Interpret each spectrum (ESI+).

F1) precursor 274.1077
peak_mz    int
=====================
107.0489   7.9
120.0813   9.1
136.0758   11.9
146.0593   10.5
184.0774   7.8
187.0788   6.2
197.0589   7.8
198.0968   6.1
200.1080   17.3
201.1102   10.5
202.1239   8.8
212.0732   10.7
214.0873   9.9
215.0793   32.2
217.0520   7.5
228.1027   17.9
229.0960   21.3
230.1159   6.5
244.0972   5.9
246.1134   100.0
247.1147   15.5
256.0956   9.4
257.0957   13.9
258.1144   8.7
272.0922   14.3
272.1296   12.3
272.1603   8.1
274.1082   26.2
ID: C15H16NO4+; most likely C15H15NO4 as [M+H]+. No structure assigned. It comes off at 3.2 min.

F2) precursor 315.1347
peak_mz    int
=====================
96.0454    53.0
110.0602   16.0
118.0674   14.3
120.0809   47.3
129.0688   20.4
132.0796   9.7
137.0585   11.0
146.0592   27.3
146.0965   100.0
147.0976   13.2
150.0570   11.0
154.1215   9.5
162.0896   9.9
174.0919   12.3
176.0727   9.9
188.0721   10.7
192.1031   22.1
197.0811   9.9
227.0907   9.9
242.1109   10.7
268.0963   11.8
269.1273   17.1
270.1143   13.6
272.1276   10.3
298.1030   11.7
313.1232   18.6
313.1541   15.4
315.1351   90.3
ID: Main product ions: 146.0965 C10H12N+, 96.0454 C5H6NO+. C17H19N2O4+; most likely C17H18N2O4 as [M+H]+. No structure assigned. It comes off at 3.3 min.

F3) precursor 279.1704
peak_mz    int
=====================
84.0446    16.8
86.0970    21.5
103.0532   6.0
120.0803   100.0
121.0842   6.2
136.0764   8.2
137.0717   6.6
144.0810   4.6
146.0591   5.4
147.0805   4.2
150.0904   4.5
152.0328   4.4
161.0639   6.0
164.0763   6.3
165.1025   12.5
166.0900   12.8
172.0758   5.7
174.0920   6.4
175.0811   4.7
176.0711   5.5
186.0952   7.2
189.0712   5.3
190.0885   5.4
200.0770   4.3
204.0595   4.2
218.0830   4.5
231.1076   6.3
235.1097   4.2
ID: Tentatively H-Leu-Phe-OH, CC(C)CC(N)C(=O)NC(Cc1ccccc1)C(=O)O or a related isomer (C15H22N2O3, [M+H]+). It comes off at 3.3 min.

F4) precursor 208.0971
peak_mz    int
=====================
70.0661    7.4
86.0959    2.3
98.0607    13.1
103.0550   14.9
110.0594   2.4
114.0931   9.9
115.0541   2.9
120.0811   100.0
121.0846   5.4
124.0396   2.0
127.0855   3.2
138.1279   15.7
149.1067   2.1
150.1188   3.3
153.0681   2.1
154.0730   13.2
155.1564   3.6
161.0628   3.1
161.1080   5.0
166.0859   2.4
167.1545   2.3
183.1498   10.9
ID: Peaks explained: 120.0811 C8H10N+, 103.0550 C8H7+, 98.0607 C5H8NO+. [M+H]+ of C11H13NO3, probably N-acetylphenylalanine, CC(=O)NC(Cc1ccccc1)C(=O)O. Class: Carboxylic acids and derivatives. It comes off at 3.4 min.
Ranked candidates for C11H13NO3 [M+H]+: 72% N-acetylphenylalanine, CC(=O)NC(Cc1ccccc1)C(=O)O; 28% other

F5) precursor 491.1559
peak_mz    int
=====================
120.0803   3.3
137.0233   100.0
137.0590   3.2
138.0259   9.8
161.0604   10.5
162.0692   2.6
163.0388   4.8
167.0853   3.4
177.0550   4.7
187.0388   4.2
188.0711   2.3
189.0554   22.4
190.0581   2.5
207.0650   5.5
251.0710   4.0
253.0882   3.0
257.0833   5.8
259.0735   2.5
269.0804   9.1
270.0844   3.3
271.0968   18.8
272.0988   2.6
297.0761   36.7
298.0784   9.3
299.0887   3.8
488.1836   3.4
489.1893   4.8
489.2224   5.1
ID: Peaks explained: 297.0761 C17H13O5+, 271.0968 C16H15O4+, 269.0804 C16H13O4+, 189.0554 C11H9O3+, 161.0604 C10H9O2+, 137.0233 C7H5O3+. Ion formula probably C24H27O11+. It comes off at 3.4 min.

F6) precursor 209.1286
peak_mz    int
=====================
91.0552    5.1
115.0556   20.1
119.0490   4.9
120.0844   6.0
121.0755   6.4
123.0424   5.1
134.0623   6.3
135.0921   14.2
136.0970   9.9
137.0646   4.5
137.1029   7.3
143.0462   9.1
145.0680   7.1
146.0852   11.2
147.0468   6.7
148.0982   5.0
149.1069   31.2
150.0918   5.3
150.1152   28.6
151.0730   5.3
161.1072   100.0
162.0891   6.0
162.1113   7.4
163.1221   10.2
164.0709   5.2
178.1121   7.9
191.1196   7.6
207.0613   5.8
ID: Ion formula probably C11H17N2O2+. This spectrum alone may not be enough to confirm it. It comes off at 3.4 min.

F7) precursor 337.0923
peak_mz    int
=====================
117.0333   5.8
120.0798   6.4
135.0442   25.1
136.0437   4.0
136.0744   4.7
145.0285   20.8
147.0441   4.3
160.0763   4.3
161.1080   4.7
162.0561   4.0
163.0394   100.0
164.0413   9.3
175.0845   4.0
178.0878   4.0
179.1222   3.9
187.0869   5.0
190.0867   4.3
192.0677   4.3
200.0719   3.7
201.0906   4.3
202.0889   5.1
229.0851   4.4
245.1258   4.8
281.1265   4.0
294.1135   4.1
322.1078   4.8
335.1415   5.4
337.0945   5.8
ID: Peaks explained: 201.0906 C13H13O2+, 163.0394 C9H7O3+, 147.0441 C9H7O2+, 145.0285 C9H5O2+, 135.0442 C8H7O2+, 117.0333 C8H5O+. C16H17O8+; most likely C16H16O8 as [M+H]+. No structure assigned. Class: Cinnamic acids and derivatives. It comes off at 3.5 min.
Ranked candidates: 10% Chlorogenic Acid, O=C(C=Cc1ccc(O)c(O)c1)OC1CC(O)(C(=O)O)CC(O)C1O as [M+H-H2O]+; 3% O=C(C=Cc1ccc(O)c(O)c1)OC1CC(O)(C(=O)O)C=CC1O as [M+H]+; 87% other

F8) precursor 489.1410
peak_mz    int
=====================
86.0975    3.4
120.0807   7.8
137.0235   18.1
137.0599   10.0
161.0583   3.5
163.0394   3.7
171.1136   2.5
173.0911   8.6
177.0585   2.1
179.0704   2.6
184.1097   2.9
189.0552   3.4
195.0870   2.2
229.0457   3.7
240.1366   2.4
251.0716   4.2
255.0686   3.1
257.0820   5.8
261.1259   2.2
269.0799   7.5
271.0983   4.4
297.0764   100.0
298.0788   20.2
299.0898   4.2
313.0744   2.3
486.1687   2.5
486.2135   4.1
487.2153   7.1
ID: Main product ions: 297.0764 C17H13O5+, 137.0599 C8H9O2+, 137.0235 C7H5O3+. Ion formula probably C24H25O11+. It comes off at 3.5 min.

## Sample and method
Source given for the study: food fermentation metagenome
Instrument: maXis
Preparation in this study: Standard ethanol extraction; C18 reversed-phase UHPLC; Bruker maXis Impact QTOF, positive mode data-dependent MS/MS.
Study design: Beverage samples (teas, coffees, juices, sodas, milks, beers, wines, fermented drinks) were profiled by untargeted LC-MS/MS after ethanol extraction. The study catalogues food metabolomes for a food ontology; there is no treatment design.
Material: Coffee, iced, unsweetened, Starbucks
Extract: ethanol
Beverage type: coffee
Method: C18 UHPLC, positive mode, maXis Impact
Dataset: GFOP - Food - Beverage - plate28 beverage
